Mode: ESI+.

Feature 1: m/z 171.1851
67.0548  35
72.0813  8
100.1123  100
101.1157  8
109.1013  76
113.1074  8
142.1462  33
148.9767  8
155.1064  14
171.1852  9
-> Likely formula C10H22N2 ([M+H]+, ion C10H23N2+). Confidence 0.84. RT 3.9 min.

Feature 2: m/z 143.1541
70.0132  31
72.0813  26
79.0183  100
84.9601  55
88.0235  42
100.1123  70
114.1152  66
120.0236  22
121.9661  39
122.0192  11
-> Likely formula C8H18N2 ([M+H]+, ion C8H19N2+). Much of the strong signal is not assigned to this ion. RT 4.0 min.

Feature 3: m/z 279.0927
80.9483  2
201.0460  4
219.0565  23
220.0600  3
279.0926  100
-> Best ion formula, uncertain: C18H16OP+. RT 4.2 min.

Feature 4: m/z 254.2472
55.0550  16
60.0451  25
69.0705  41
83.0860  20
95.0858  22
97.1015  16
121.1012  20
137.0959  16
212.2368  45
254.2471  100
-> Likely formula C16H31NO ([M+H]+, ion C16H32NO+). Confidence 0.85. RT 4.4 min.
Possible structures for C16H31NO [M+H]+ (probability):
- 22% N-[(E)-tetradec-2-enyl]acetamide, CCCCCCCCCCCC=CCNC(C)=O
- 78% not listed

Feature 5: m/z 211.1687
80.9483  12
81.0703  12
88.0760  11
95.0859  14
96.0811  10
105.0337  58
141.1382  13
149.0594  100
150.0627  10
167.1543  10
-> Likely formula C13H22O2 ([M+H]+, ion C13H23O2+). Much of the strong signal is not assigned to this ion. RT 4.2 min.

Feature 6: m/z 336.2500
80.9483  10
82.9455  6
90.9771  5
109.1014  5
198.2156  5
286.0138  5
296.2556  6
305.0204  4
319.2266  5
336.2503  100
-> Ion formula C18H35NNaO3+; adduct and structure open. This scan alone may not settle the call. RT 4.2 min.

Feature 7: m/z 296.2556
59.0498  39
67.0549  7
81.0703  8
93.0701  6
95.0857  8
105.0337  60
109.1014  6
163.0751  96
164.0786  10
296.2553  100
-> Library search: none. Formula: undetermined. Low-mass fragments fit 95.0857 C7H11+, 93.0701 C7H9+, 81.0703 C6H9+. RT 4.2 min.

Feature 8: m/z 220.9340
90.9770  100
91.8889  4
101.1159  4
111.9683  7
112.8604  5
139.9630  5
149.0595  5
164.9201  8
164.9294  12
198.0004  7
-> Reads as inorganic or metal-containing ion. Confidence 0.80. RT 4.2 min.

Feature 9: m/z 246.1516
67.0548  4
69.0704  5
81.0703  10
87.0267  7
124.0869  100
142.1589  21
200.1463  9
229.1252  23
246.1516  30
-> Ion formula C12H24NO2S+; adduct and structure open. RT 3.9 min.

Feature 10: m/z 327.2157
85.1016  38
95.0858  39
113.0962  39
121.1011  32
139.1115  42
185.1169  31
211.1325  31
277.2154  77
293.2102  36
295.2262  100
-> Likely formula C18H30O5 ([M+H]+, ion C18H31O5+). Confidence 0.70. RT 4.1 min.

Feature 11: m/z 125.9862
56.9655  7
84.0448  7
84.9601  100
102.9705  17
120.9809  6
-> Probably not a sample metabolite as such: calcium adduct ion, CaC3H4NO2+. Confidence 0.65. RT 3.9 min.

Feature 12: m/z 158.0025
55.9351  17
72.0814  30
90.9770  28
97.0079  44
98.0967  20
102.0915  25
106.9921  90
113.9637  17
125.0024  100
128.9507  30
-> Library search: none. Formula: undetermined. RT 4.2 min.

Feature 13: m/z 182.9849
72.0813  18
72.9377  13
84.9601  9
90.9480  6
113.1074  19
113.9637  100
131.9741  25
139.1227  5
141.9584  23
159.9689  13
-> Reads as inorganic or metal-containing ion. Confidence 0.80. RT 4.0 min.

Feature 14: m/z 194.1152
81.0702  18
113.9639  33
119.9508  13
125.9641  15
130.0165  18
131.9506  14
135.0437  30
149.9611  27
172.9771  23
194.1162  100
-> Reads as inorganic or metal-containing ion. This scan alone may not settle the call. Confidence 0.78. RT 4.2 min.

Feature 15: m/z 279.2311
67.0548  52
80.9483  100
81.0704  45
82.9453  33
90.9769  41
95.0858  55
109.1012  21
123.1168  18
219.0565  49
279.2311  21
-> Ion formula C18H31O2+; adduct and structure open. This scan alone may not settle the call. RT 4.4 min.

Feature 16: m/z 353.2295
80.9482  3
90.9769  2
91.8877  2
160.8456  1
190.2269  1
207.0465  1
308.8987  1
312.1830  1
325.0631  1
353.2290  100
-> Ion formula C18H34NaO5+; adduct and structure open. This ion alone may not settle the call. RT 4.1 min.

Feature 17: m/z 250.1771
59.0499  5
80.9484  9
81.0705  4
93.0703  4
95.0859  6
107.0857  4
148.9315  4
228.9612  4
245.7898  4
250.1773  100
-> Ion formula C13H25NNaO2+; adduct and structure open. This ion alone may not settle the call. RT 4.0 min.

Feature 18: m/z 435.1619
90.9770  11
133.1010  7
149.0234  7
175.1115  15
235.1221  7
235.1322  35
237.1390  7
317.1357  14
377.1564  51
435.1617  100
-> Best ion formula, uncertain: C20H28NaO9+. Confidence 0.77. RT 4.0 min.

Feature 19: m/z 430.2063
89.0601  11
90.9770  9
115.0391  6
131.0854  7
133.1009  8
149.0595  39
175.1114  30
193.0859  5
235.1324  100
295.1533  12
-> Likely formula C20H28O9 ([M+NH4]+, ion C20H32NO9+). Likely class: Benzene and substituted derivatives. This scan alone may not settle the call. Confidence 0.92. RT 4.0 min.
Possible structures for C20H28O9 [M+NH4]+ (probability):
- 11% O=C(CCCC(=O)OCCOCCOC(=O)c1ccccc1)OCCOCCO (in silico)
- 89% not listed

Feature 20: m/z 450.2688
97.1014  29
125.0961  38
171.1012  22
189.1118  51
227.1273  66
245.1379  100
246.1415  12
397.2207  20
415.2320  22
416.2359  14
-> Best ion formula, uncertain: C21H40NO9+. RT 4.0 min.

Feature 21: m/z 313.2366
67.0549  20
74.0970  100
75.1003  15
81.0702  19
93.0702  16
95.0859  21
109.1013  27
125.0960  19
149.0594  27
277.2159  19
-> Likely formula C18H32O4 ([M+H]+, ion C18H33O4+). Confidence 0.79. RT 3.9 min.

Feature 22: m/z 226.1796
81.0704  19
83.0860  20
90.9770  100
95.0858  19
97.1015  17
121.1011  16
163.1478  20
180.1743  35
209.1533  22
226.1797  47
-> Best ion formula, uncertain: C13H24NO2+. Confidence 0.88. RT 3.8 min.

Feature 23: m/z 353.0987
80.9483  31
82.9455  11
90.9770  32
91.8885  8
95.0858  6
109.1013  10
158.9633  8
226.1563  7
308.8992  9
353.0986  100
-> Best ion formula, uncertain: C18H18NaO6+. This ion alone may not settle the call. RT 4.4 min.

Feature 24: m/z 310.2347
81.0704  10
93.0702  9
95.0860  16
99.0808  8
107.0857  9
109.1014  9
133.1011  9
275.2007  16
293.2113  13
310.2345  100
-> Ion formula C16H33NNaO3+; adduct and structure open. This ion alone may not settle the call. Confidence 0.97. RT 4.0 min.

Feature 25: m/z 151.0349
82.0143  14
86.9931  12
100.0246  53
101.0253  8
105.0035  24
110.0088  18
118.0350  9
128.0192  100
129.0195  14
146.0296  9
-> Probably not a sample metabolite as such: magnesium adduct ion, MgC5H7N2O2+. Confidence 0.79. RT 4.1 min.

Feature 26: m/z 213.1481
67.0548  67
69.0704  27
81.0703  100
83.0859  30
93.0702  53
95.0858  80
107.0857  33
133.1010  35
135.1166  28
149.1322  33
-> Likely formula C12H20O3 ([M+H]+, ion C12H21O3+). Confidence 0.80. RT 3.9 min.

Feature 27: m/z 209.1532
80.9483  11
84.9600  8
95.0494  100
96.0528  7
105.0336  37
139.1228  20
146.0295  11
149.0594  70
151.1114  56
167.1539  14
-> Best ion formula, uncertain: C13H21O2+. Confidence 0.66. RT 4.2 min.

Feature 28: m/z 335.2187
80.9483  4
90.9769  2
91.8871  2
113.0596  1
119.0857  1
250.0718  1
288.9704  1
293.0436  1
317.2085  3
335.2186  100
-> Ion formula C18H32NaO4+; adduct and structure open. This ion alone may not settle the call. RT 4.3 min.

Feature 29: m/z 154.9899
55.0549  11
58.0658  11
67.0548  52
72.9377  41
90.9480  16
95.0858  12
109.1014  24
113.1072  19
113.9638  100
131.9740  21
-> Probably not a sample metabolite as such: iron adduct ion, FeC4H7N2O+. Confidence 0.94. RT 4.4 min.

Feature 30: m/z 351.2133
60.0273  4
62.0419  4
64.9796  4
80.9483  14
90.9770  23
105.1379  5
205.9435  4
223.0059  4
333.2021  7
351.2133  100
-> Ion formula C18H32NaO5+; adduct and structure open. This ion alone may not settle the call. RT 3.9 min.

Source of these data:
Source: Homo sapiens
Acquired on: Q Exactive
Study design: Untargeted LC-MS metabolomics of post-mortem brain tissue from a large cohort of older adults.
Material: brain tissue
Project: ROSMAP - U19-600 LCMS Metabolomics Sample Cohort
